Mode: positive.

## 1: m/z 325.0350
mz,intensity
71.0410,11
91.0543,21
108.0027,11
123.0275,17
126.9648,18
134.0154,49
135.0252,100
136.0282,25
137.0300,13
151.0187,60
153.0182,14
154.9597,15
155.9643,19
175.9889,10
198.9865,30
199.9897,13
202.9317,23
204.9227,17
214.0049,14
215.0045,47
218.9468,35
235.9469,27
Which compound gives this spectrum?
[M+H]+ of C10H16N2O4S3; best candidate, uncertain: Dorzolamide, CCNC1CC(C)S(=O)(=O)c2sc(S(N)(=O)=O)cc21. Class: Thiophenes. Retention 105 s.
Structure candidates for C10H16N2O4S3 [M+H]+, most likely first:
Dorzolamide, CCNC1CC(C)S(=O)(=O)c2sc(S(N)(=O)=O)cc21: 0.61
something else: 0.39
Peaks:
m/z 198.9865 C8H7O2S2+
m/z 153.0182 C7H5O4+
m/z 151.0187 C3H7N2O3S+
m/z 135.0252 C8H7S+
m/z 126.9648 C5H3S2+
m/z 91.0543 C7H7+

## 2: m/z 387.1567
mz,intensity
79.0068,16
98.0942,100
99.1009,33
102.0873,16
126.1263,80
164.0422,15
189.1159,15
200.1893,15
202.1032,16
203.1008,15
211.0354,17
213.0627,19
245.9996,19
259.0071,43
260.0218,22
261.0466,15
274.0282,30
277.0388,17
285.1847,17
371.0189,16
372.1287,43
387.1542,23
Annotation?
[M+H]+ of C21H26N2OS2; best candidate, uncertain: mesoridazine, CN1CCCCC1CCN1c2ccccc2Sc2ccc([S+](C)[O-])cc21. Class: Benzothiazines. Retention 201 s.
Structure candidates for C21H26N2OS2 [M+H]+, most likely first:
mesoridazine, CN1CCCCC1CCN1c2ccccc2Sc2ccc([S+](C)[O-])cc21: 0.57
CSc1ccc2c(c1)N(CCC1CCCCN1C)c1ccccc1[S+]2[O-]: 0.21
something else: 0.22
Peaks:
m/z 387.1542 precursor
m/z 260.0218 C13H10NOS2+
m/z 211.0354 C9H11N2S2+
m/z 126.1263 C8H16N+
m/z 98.0942 C6H12N+

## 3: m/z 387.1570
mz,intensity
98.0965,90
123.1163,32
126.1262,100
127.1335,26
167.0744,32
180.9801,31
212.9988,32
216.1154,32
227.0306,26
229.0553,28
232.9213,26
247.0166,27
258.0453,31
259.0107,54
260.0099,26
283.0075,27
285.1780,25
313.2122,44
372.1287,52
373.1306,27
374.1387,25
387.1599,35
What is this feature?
[M+H]+ of C21H26N2OS2; best candidate, uncertain: mesoridazine, CN1CCCCC1CCN1c2ccccc2Sc2ccc([S+](C)[O-])cc21. Retention 200 s.

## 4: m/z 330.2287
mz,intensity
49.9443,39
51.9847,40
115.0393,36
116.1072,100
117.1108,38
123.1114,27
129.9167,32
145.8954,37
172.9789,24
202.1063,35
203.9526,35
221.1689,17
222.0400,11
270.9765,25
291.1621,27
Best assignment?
Composition C17H32NO5+; not identified further. This scan alone may not settle the call. Some main peaks are unassigned, so the spectrum may be mixed. Retention 184 s.

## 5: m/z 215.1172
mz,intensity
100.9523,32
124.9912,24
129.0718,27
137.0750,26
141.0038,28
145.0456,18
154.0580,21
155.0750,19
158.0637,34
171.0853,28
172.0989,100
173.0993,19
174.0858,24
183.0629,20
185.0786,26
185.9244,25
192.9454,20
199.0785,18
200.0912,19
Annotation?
Tentative composition C13H15N2O+. Some main peaks are unassigned, so the spectrum may be mixed. Retention 206 s.

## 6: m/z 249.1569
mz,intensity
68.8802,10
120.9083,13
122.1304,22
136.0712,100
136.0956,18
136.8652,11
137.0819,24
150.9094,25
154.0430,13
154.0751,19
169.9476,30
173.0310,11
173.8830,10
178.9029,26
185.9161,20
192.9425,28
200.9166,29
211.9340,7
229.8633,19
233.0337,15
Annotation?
Composition C12H22N2NaO2+; not identified further. This scan alone may not settle the call. Some main peaks are unassigned, so the spectrum may be mixed. Retention 156 s.

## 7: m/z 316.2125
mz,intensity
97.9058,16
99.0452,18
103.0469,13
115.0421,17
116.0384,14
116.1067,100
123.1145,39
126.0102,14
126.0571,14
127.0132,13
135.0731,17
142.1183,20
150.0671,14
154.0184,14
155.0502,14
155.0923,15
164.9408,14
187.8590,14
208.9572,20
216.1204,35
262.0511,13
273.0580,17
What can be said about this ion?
Tentative composition C16H30NO5+. This scan alone may not settle the call. Some main peaks are unassigned, so the spectrum may be mixed. Retention 173 s.

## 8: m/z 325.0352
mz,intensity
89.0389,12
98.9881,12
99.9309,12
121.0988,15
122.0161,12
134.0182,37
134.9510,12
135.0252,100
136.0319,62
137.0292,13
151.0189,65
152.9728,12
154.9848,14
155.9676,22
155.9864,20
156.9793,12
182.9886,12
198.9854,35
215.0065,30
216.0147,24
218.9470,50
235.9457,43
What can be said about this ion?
Likely Dorzolamide, CCNC1CC(C)S(=O)(=O)c2sc(S(N)(=O)=O)cc21 (C10H16N2O4S3, [M+H]+). Class: Thiophenes. Retention 108 s.
Structure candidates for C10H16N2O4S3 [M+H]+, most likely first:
Dorzolamide, CCNC1CC(C)S(=O)(=O)c2sc(S(N)(=O)=O)cc21: 0.77
CCNC1CC(C)S(=O)(=O)c2sc(SOON)cc21: 0.08
CCNC1CC(C)S(=O)(=O)c2scc(S(N)(=O)=O)c21: 0.05
something else: 0.10
Peaks:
m/z 216.0147 C8H10NO2S2+
m/z 182.9886 C3H7N2O3S2+
m/z 151.0189 C8H7OS+
m/z 135.0252 C8H7S+
m/z 98.9881 C4H3OS+
m/z 89.0389 C7H5+

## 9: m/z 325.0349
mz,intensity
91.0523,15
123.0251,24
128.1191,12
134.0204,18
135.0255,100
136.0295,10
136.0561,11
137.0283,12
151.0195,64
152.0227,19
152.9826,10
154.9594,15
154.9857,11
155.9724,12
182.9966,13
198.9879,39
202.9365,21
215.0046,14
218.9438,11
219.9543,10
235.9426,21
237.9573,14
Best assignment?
Likely Dorzolamide, CCNC1CC(C)S(=O)(=O)c2sc(S(N)(=O)=O)cc21 (C10H16N2O4S3, [M+H]+). Class: Thiophenes. Retention 99 s.
Structure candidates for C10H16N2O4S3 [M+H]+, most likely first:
Dorzolamide, CCNC1CC(C)S(=O)(=O)c2sc(S(N)(=O)=O)cc21: 0.77
CCNC1CC(C)S(=O)(=O)c2sc(SOON)cc21: 0.13
CCNC1CC(C)S(=O)(=O)c2scc(S(N)(=O)=O)c21: 0.04
something else: 0.06
Peaks:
m/z 219.9543 C6H6NO2S3+
m/z 198.9879 C8H7O2S2+
m/z 182.9966 C5H11OS3+
m/z 152.9826 C7H5S2+
m/z 151.0195 C8H7OS+
m/z 135.0255 C8H7S+
m/z 123.0251 C7H7S+
m/z 91.0523 C7H7+

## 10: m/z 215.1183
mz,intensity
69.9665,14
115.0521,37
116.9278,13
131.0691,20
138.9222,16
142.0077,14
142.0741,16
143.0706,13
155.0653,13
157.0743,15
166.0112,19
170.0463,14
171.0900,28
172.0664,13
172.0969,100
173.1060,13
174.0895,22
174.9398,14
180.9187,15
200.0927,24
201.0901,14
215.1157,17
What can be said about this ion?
Composition C13H15N2O+; not identified further. Some main peaks are unassigned, so the spectrum may be mixed. Retention 187 s.

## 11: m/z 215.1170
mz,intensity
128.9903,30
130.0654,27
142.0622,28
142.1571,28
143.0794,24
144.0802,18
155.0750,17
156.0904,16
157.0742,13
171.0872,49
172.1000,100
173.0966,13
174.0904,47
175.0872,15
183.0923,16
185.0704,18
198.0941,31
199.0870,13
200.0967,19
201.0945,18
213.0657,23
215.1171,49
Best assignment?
Composition C13H15N2O+; not identified further. Retention 186 s.

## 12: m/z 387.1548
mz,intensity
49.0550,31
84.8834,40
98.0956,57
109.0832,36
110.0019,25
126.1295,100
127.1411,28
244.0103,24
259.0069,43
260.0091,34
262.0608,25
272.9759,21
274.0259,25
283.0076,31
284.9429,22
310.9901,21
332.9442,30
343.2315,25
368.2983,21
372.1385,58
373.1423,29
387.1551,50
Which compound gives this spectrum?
Tentative composition C21H27N2OS2+. Some main peaks are unassigned, so the spectrum may be mixed. Retention 186 s.

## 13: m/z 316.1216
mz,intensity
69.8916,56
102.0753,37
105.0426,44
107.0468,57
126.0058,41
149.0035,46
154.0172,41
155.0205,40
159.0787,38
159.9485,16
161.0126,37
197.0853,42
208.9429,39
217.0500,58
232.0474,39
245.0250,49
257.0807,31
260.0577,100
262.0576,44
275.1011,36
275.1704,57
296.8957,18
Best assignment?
Likely Bumetrizole, Cc1cc(-n2nc3ccc(Cl)cc3n2)c(O)c(C(C)(C)C)c1 (C17H18ClN3O, [M+H]+). Some main peaks are unassigned, so the spectrum may be mixed. Retention 152 s.

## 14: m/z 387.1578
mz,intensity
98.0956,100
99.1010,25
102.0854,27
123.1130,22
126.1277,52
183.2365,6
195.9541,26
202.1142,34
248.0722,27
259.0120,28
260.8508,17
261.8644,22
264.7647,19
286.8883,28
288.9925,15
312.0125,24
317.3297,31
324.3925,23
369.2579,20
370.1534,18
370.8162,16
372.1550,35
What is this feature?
[M+H]+ of C21H26N2OS2; probably mesoridazine, CN1CCCCC1CCN1c2ccccc2Sc2ccc([S+](C)[O-])cc21 or a near isomer. Some main peaks are unassigned, so the spectrum may be mixed. Retention 179 s.

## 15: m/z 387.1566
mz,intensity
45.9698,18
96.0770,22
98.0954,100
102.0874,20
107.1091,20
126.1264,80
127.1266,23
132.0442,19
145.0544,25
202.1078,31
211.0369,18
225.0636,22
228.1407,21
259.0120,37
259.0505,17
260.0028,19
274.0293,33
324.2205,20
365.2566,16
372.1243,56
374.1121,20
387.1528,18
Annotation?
[M+H]+ of C21H26N2OS2; best candidate, uncertain: mesoridazine, CN1CCCCC1CCN1c2ccccc2Sc2ccc([S+](C)[O-])cc21. Class: Benzothiazines. Retention 199 s.
Structure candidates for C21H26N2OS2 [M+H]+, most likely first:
mesoridazine, CN1CCCCC1CCN1c2ccccc2Sc2ccc([S+](C)[O-])cc21: 0.57
CSc1ccc2c(c1)N(CCC1CCCCN1C)c1ccccc1[S+]2[O-]: 0.21
something else: 0.22
Peaks:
m/z 387.1528 precursor
m/z 228.1407 C12H22NOS+
m/z 211.0369 C9H11N2S2+
m/z 132.0442 C8H6NO+
m/z 126.1264 C8H16N+
m/z 98.0954 C6H12N+

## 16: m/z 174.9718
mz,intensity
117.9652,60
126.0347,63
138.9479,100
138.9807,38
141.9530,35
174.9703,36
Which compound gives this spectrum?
Reads as inorganic or metal-containing ion. This scan alone may not settle the call. Retention 53 s.

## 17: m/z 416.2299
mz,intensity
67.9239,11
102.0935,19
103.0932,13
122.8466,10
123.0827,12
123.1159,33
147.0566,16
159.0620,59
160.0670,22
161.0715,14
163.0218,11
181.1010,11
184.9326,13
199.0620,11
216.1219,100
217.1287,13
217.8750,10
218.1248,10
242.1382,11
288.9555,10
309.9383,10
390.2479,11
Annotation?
Composition C20H34NO8+; not identified further. This scan alone may not settle the call. Some main peaks are unassigned, so the spectrum may be mixed. Retention 189 s.

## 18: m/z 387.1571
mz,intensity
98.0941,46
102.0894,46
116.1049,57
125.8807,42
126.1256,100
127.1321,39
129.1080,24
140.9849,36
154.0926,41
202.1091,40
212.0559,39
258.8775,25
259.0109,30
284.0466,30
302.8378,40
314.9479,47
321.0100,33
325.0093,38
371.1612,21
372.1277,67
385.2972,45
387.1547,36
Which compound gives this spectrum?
[M+H]+ of C21H26N2OS2; best candidate, uncertain: mesoridazine, CN1CCCCC1CCN1c2ccccc2Sc2ccc([S+](C)[O-])cc21. Some main peaks are unassigned, so the spectrum may be mixed. Retention 180 s.

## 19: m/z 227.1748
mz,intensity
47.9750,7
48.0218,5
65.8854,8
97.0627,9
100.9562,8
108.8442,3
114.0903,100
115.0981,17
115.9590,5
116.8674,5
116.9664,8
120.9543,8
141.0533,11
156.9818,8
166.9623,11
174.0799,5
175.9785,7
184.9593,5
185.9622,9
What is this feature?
Composition C12H23N2O2+; not identified further. This scan alone may not settle the call. Retention 158 s.
Peaks:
m/z 114.0903 C6H12NO+
m/z 97.0627 C6H9O+

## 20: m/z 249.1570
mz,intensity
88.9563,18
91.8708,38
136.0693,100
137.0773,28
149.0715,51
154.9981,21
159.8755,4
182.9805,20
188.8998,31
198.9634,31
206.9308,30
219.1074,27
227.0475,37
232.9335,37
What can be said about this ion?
Tentative composition C12H22N2NaO2+. This scan alone may not settle the call. Some main peaks are unassigned, so the spectrum may be mixed. Retention 153 s.

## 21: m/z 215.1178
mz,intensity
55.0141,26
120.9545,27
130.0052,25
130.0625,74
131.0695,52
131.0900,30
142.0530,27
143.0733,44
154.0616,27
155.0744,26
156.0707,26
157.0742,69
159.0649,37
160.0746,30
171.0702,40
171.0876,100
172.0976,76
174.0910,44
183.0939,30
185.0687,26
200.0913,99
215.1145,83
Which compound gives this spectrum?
Composition C13H15N2O+; not identified further. Some main peaks are unassigned, so the spectrum may be mixed. Retention 188 s.

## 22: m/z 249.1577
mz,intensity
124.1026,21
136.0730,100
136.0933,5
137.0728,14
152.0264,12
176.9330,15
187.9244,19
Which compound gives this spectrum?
Composition C12H22N2NaO2+; not identified further. This scan alone may not settle the call. Retention 157 s.
Peaks:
m/z 136.0730 C6H11NNaO+

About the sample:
Acquired on: maXis
Run type: standard
Extract: methanol
Dose: 10 µM
Title: NIH Pharmacologically Active Library
Repository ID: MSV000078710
